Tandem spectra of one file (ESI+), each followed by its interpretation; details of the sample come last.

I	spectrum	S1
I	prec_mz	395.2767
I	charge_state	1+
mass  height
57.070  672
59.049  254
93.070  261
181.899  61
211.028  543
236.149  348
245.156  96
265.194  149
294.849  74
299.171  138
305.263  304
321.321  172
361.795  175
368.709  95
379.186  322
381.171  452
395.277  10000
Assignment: Low-mass fragments fit 93.070 C7H9+, 59.049 C3H7O+, 57.070 C4H9+. RT 3.5 min.

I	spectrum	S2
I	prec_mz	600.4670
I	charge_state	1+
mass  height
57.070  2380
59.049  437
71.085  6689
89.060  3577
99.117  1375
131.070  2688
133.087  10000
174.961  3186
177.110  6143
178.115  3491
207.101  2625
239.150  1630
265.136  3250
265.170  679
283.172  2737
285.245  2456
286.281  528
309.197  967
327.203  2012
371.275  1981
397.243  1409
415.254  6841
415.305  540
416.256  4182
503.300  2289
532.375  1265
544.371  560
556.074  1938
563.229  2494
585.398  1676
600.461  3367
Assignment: Composition C30H66NO10+; not identified further. RT 4.3 min.

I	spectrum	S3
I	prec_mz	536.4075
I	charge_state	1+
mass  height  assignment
60.081  348
71.085  367
75.044  308
86.097  668  C5H12N+
103.039  409  C4H7O3+
104.107  10000  C5H14NO+
105.111  884
125.000  646  C2H6O4P+
177.111  336
184.072  2220  C5H15NO4P+
298.309  525
437.172  316
536.407  7388
Assignment: Likely the lipid LPC O-20:1 (C28H58NO6P, [M+H]+). RT 4.9 min.

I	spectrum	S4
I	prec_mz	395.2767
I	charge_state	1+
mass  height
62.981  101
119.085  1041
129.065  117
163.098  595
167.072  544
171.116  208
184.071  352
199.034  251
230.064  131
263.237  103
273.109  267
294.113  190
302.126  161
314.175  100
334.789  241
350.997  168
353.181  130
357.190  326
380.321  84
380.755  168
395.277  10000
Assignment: Low-mass fragments fit 171.116 C13H15+, 163.098 C8H11N4+, 119.085 C9H11+. RT 4.1 min.

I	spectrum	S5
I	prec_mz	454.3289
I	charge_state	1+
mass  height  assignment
57.034  1843  C3H5O+
57.070  10000  C4H9+
58.074  945
62.060  3328  C2H8NO+
63.064  1093
72.089  2284
75.045  4309
76.047  1868
89.059  1116
97.100  1659
98.984  6392  H4O4P+
103.094  1120
107.965  555
111.117  491  C8H15+
113.059  1497  C6H9O2+
119.084  505  C9H11+
124.015  2191  C2H7NO3P+
155.011  2010  C3H8O5P+
216.146  826
306.843  513
375.177  710
394.217  1161
Assignment: Ion formula probably C22H49NO6P+. RT 3.5 min.

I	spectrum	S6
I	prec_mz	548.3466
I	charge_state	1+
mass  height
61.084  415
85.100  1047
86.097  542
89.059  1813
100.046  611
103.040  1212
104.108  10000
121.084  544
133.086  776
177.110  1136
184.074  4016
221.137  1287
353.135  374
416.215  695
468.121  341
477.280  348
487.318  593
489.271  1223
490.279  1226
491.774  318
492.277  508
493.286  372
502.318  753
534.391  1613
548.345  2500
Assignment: Low-mass fragments fit 133.086 C6H13O3+, 89.059 C4H9O2+, 86.097 C5H12N+. RT 4.6 min.

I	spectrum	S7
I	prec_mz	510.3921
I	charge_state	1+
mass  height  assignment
57.071  434  C4H9+
60.081  374
89.059  432
104.107  10000  C5H14NO+
105.110  997
124.999  382
133.086  420
184.072  1148  C5H15NO4P+
327.203  376
510.392  4087  precursor
Assignment: Ion C26H57NO6P+, likely [M+H]+ of C26H56NO6P; structure open. Likely class: Glycerophospholipids. RT 4.4 min.

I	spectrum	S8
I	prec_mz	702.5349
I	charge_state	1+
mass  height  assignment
73.064  2098  C4H9O+
87.044  597  C4H7O2+
89.060  6709  C4H9O2+
131.070  1566  C6H11O3+
133.086  7510  C6H13O3+
134.087  1716
161.119  729
177.110  6968
178.115  4924
221.136  4316
265.162  2075
266.171  881
289.166  1054
307.166  2048
353.219  751
401.244  800
441.270  817
477.394  385
503.305  10000  C22H47O12+ loss of C13H29N
503.848  346
504.311  2145
508.194  484
509.336  444
518.930  578
687.478  665
702.537  4543  precursor
Assignment: Ion formula probably C35H76NO12+. A better scan would help confirm this. RT 5.0 min.
Structure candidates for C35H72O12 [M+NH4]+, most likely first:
CCCCCCCCCCCCCOCCOCCOCCOCCOCCOCCOCCOCCOCCOCCOCCO 11%
not listed 89%

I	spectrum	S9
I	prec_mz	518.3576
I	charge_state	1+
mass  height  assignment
73.066  639
89.060  922
104.107  10000  C5H14NO+
105.110  352
116.107  1055  C6H14NO+
133.087  2334
146.982  441  C2H5NaO4P+
177.112  668
205.903  388
221.026  509
256.228  605
265.166  667
335.292  380
378.036  472
459.285  6992  C22H45NaO6P+ loss of C3H9N
460.126  352
460.288  4480
475.285  312
501.267  399
503.308  533
518.355  4702  precursor
Assignment: Likely the lipid LPC O-17:0 (C25H54NO6P, [M+Na]+). RT 3.7 min.

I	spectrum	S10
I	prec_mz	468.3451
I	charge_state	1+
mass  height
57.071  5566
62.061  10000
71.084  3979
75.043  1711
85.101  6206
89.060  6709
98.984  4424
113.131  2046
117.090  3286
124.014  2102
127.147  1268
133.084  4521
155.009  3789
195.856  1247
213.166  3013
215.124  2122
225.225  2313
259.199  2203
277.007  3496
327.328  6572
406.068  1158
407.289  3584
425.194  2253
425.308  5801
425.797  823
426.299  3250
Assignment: Ion formula probably C23H51NO6P+. Possibly formed in the source. RT 4.2 min.

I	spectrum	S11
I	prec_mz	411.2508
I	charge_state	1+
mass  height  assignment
57.070  1549  C4H9+
73.028  875  C3H5O2+
89.059  612
119.085  10000  C9H11+
133.063  354
135.079  1116  C7H12NaO+
165.129  487
209.117  1558  C12H17O3+
239.115  316
295.797  1526
323.266  984
328.149  336
329.154  1309
339.805  973
397.349  748
411.247  1165  precursor
Assignment: Ion formula probably C24H36NaO4+. RT 3.7 min.

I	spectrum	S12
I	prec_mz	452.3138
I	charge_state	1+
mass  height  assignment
57.069  483
62.060  1064  C2H8NO+
71.086  511  C5H11+
84.081  533  C5H10N+
89.059  467
97.101  536  C7H13+
142.025  339
155.009  1589  C3H8O5P+
177.110  476
198.051  759
280.299  10000  C19H38N+ loss of C3H9O6P
281.301  3386
292.793  343
298.310  3499  C19H40NO+ loss of C3H7O5P
299.312  1693
378.277  1213  C19H41NO4P+ loss of C3H6O2
411.224  317
434.303  2920  C22H45NO5P+ loss of H2O
435.308  828
452.312  3987  precursor
Assignment: Tentatively the lipid LPE O-17:1 (C22H46NO6P, [M+H]+). RT 3.7 min.

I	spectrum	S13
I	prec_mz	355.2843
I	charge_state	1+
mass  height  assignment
55.055  3101  C4H7+
57.071  4529
67.053  3137  C5H7+
69.069  2705  C5H9+
71.086  7881  C5H11+
72.089  1018
73.029  982  C3H5O2+
81.070  5146  C6H9+
83.085  4646  C6H11+
85.102  8110  C6H13+
89.060  1924
95.085  10000  C7H11+
97.101  3101  C7H13+
98.105  1708
103.038  941
109.063  1311
109.101  1765  C8H13+
111.115  2930
121.101  2917  C9H13+
124.122  1904
125.132  2698  C9H17+
135.120  1379
137.094  1504
137.131  3315  C10H17+
149.130  979
155.143  8984  C10H19O+
156.147  910
163.139  842
183.176  900
199.168  804  C12H23O2+ loss of C9H16O2
207.134  762
207.173  1777  C14H23O+ loss of C7H16O3
240.883  959
281.250  1055
340.355  967
355.282  1243  precursor
Assignment: Composition C21H39O4+; not identified further. A better scan would help confirm this. RT 4.1 min.

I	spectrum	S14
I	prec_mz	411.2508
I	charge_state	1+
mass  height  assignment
58.960  352
64.976  1061
69.035  1215
85.067  312
85.101  642  C6H13+
89.062  556
109.102  445  C8H13+
119.085  10000  C9H11+
133.087  918
177.113  602
260.914  314
270.241  361
279.902  540
337.203  732
343.261  1074
368.808  504
Assignment: Ion formula probably C24H36NaO4+. A better scan would help confirm this. RT 4.1 min.

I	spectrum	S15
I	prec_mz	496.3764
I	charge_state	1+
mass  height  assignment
86.096  305
104.107  10000  C5H14NO+
105.110  1001
184.074  786  C5H15NO4P+
496.375  5654  precursor
Assignment: Likely the lipid LPC O-17:0 (C25H54NO6P, [M+H]+). RT 3.6 min.

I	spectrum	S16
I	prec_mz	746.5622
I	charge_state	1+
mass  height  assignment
71.086  390  C5H11+
89.059  7090  C4H9O2+
90.064  2212
123.078  524
133.085  7769  C6H13O3+
135.091  831
141.090  1315
146.090  238
175.095  2195  C8H15O4+
177.113  2822  C8H17O4+
221.136  4885
227.211  684
265.163  3289  C12H25O6+
309.186  1432
342.218  1208  C22H30O3+•
353.218  720
363.156  277
397.237  1354  C25H33O4+
420.122  291
435.244  710
461.280  299
504.314  1370
508.992  583
527.801  2020
547.332  5371  C24H51O13+ loss of C13H29N
548.335  1025
563.536  7407
564.540  1649
565.556  716
656.900  490
683.121  830
729.541  271
730.867  925
731.947  2786
739.856  1729
746.562  10000  precursor
Assignment: Ion C37H80NO13+, likely [M+NH4]+ of C37H76O13; structure open. RT 5.0 min.
Structure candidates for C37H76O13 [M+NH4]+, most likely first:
CCCCCCCCCCCCCOCCOCCOCCOCCOCCOCCOCCOCCOCCOCCOCCOCCO 20%
CC(C)CCCCCCCCCCOCCOCCOCCOCCOCCOCCOCCOCCOCCOCCOCCOCCO 4%
not listed 76%

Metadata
Species: Tunicata
Instrument: 6545 Q-TOF LC/MS
Preparation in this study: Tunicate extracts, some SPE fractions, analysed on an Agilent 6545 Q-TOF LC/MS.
Method: Agilent 6545 Q-TOF LC/MS
Material: tunicate
Project: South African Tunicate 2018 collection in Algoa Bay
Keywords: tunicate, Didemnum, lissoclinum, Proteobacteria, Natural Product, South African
